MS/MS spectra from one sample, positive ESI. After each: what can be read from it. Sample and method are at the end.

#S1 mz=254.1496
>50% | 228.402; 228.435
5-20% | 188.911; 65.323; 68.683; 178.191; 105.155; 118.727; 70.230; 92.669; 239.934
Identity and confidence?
Composition C12H20N3O3+; not identified further. A better scan would help confirm this. Much of the strong signal is not assigned to this ion. Elutes at 3.3 min. CE 50.

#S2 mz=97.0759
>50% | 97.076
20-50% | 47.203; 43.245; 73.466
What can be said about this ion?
Composition C5H9N2+; not identified further. A better scan would help confirm this. Elutes at 3.3 min. CE 50.

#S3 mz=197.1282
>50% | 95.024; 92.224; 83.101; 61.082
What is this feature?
Composition C10H17N2O2+; not identified further. Much of the strong signal is not assigned to this ion. Elutes at 3.3 min. CE 50.

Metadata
MS platform: Thermo Orbitrap Exploris 240
Run type: blank
Run details: material: Bacterial cells
Title: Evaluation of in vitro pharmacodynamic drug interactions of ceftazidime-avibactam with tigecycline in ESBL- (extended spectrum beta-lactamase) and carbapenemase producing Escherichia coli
